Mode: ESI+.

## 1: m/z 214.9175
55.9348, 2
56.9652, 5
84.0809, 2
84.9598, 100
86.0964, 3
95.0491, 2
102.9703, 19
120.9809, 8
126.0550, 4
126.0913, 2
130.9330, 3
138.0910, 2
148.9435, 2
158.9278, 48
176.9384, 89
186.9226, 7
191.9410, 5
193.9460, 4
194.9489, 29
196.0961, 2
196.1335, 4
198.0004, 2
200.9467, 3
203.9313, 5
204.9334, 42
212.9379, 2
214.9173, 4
Reads as inorganic or metal-containing ion. Observed at 73 s.

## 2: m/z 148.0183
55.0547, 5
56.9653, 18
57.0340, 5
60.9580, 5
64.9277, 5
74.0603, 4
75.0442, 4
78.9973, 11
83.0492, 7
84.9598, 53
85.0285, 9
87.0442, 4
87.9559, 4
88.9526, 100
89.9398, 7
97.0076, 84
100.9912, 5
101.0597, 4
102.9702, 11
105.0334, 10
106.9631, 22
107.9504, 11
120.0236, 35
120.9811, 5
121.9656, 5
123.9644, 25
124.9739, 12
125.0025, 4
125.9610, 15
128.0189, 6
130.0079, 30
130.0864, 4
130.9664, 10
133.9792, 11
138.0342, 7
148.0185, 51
Mass differences fit H2O to 130.0079, CO to 120.0236. Small ions: 85.0285 C4H5O2+, 83.0492 C5H7O+, 57.0340 C3H5O+, 55.0547 C4H7+. Observed at 73 s.

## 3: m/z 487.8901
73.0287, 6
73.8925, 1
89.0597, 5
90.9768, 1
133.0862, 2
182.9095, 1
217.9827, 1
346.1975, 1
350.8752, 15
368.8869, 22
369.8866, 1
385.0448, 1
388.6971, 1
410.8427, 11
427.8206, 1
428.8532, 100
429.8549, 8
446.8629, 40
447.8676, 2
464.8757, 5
Reads as inorganic or metal-containing ion. Observed at 69 s.

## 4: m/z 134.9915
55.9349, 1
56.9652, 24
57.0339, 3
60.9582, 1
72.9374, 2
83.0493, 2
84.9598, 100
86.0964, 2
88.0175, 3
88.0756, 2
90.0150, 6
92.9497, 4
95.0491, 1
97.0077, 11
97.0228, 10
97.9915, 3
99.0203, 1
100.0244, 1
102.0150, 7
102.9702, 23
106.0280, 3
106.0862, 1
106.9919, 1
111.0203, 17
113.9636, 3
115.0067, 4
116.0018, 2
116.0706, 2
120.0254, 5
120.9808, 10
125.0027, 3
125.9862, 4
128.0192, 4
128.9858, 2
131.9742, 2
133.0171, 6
Reads as inorganic or metal-containing ion. A better scan would help confirm this. Observed at 72 s.

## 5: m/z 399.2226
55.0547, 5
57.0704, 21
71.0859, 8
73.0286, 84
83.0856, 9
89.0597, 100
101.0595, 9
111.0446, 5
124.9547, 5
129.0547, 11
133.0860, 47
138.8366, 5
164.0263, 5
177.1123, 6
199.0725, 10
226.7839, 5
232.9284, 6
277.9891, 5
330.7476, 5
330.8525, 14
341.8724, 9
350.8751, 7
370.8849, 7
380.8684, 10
Likely formula C17H34O10 ([M+H]+, ion C17H35O10+). Observed at 71 s.
Possible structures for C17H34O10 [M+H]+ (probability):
O=COCCOCCOCCOCCOCCOCCOCCOCCO (in silico) (17%)
O=C(O)CCOCCOCCOCCOCCOCCOCCOCCO (15%)
not listed (68%)
Peaks:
55.0547 C4H7+
57.0704 C4H9+
71.0859 C5H11+
73.0286 C3H5O2+
83.0856 C6H11+
89.0597 C4H9O2+
101.0595 C5H9O2+
111.0446 C6H7O2+
129.0547 C6H9O3+
133.0860 C6H13O3+
177.1123 C8H17O4+

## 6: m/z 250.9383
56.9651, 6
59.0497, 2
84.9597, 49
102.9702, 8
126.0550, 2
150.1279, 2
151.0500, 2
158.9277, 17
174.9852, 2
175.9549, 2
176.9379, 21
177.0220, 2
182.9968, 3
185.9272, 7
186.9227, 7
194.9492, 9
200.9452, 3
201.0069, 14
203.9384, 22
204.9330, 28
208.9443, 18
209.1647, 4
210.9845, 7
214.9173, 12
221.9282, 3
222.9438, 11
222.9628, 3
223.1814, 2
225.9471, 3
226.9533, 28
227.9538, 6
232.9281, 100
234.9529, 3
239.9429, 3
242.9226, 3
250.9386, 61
Reads as inorganic or metal-containing ion. Observed at 70 s.

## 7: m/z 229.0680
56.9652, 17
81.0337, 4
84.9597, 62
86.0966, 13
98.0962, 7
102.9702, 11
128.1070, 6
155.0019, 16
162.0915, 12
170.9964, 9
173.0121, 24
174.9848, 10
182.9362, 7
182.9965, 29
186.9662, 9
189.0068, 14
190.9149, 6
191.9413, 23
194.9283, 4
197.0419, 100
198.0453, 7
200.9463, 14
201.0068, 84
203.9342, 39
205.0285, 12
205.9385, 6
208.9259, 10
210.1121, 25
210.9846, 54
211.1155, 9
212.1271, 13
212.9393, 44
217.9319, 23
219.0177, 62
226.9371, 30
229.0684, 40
Mass differences fit CH4O to 197.0419. Observed at 66 s.

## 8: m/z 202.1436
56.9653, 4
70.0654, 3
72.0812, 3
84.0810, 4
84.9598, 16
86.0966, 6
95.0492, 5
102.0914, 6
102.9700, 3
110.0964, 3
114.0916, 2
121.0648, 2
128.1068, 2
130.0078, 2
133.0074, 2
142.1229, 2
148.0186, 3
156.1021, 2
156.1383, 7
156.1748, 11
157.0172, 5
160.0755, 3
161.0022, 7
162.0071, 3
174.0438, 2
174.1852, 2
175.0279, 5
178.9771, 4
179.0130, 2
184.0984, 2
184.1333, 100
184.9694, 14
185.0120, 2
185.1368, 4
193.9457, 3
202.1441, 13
Tentative composition C10H20NO3+. Observed at 72 s.
Peaks:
84.0810 C5H10N+ (loss of C5H10O3)
86.0966 C5H12N+ (loss of C5H8O3)
95.0492 C6H7O+ (loss of C4H13NO2)
102.0914 C5H12NO+ (loss of C5H8O2)
156.1383 C9H18NO+ (loss of CH2O2)
184.1333 C10H18NO2+ (loss of H2O)
202.1441 C10H20NO3+ (precursor)

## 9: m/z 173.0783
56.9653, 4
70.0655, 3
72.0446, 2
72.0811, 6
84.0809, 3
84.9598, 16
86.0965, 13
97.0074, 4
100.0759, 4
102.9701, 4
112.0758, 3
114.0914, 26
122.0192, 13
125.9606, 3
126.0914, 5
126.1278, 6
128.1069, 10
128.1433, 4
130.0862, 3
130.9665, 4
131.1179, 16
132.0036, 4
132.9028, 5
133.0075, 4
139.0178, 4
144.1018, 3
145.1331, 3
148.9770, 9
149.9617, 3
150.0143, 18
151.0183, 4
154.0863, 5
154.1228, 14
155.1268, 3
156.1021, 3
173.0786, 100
Small ions: 100.0759 C5H10NO+, 70.0655 C4H8N+. Observed at 71 s.

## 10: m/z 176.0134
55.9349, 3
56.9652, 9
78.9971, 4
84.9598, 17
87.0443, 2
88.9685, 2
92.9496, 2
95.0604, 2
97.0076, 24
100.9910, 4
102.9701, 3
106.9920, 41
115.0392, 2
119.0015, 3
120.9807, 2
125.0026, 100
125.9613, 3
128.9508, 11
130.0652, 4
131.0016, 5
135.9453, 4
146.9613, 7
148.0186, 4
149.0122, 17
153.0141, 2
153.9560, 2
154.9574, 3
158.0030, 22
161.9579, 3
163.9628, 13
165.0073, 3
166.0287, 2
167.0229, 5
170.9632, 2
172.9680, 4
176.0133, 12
Likely calcium adduct ion: CaC6H6N3O+. Observed at 72 s.

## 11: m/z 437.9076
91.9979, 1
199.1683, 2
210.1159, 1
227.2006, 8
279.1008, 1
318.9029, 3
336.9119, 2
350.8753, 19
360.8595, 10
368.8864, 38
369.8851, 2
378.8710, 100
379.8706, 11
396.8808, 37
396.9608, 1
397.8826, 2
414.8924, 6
Reads as inorganic or metal-containing ion. Observed at 71 s.

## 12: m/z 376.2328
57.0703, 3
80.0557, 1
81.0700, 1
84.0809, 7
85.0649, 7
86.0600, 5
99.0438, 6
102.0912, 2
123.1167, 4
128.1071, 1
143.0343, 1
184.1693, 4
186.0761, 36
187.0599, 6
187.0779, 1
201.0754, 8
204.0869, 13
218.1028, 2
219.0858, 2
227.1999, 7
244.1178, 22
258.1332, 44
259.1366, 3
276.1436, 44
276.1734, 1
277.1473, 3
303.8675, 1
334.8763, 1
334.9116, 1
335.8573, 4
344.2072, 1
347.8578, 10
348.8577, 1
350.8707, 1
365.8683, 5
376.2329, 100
Ranked ion formulas (unconfirmed): C18H34NO7+ 0.78. Under C18H34NO7+: assigned ions: 276.1436 C12H22NO6+, 258.1332 C12H20NO5+, 244.1178 C11H18NO5+, 227.1999 C14H27O2+, 204.0869 C8H14NO5+, 201.0754 C9H13O5+, 187.0599 C8H11O5+, 186.0761 C8H12NO4+, 184.1693 C11H22NO+, 123.1167 C9H15+, 99.0438 C5H7O2+, 85.0649 C5H9O+, 57.0703 C4H9+. Observed at 70 s.

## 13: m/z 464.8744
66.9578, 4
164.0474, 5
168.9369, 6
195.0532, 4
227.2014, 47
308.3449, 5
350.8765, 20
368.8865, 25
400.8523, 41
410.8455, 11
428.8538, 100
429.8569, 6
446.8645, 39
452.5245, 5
Reads as inorganic or metal-containing ion. Observed at 74 s.

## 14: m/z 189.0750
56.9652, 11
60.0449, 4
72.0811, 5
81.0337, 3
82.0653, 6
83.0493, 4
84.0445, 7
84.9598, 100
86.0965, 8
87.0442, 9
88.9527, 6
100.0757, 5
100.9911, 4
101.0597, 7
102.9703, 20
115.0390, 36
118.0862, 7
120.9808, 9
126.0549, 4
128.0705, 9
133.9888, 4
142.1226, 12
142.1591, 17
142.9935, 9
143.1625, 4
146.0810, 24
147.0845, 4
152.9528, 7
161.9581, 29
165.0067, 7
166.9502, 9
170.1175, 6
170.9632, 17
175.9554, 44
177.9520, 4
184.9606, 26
Tentative composition C8H13O5+. This spectrum alone may not be enough to confirm it. Much of the strong signal is not assigned to this ion. Observed at 73 s.

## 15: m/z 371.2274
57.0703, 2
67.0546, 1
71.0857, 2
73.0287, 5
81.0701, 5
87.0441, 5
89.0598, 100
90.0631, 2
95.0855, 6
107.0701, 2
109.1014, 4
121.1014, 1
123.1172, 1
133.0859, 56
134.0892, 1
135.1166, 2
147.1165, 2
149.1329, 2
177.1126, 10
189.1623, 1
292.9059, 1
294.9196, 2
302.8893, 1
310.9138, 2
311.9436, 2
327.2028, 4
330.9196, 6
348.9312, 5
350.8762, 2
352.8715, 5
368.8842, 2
Likely Octaethylene glycol, OCCOCCOCCOCCOCCOCCOCCOCCO (C16H34O9, [M+H]+). Class: Organooxygen compounds. Observed at 74 s.
Possible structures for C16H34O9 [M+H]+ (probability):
Octaethylene glycol, OCCOCCOCCOCCOCCOCCOCCOCCO (89%)
not listed (11%)
Peaks:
73.0287 C3H5O2+
81.0701 C6H9+
87.0441 C4H7O2+
89.0598 C4H9O2+ (*CCOCCO)
95.0855 C7H11+
109.1014 C8H13+
133.0859 C6H13O3+ (*CCOCCOCCO)
177.1126 C8H17O4+ (*CCOCCOCCOCCO)
327.2028 C14H31O8+ (loss of C2H4O)

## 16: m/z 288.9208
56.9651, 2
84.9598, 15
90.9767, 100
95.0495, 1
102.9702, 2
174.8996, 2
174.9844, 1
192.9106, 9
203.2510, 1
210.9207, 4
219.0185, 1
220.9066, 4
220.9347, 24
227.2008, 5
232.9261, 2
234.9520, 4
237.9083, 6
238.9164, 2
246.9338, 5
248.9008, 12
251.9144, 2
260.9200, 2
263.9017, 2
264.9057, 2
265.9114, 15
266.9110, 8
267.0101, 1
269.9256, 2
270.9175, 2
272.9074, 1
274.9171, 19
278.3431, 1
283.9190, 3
Reads as inorganic or metal-containing ion. Observed at 72 s.

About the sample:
MS platform: Q Exactive
Study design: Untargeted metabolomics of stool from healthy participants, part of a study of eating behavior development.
Run type: blank
Method: C18 RP-UHPLC, Q Exactive, positive mode
Project: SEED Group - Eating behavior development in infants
Tags: Metabolomics
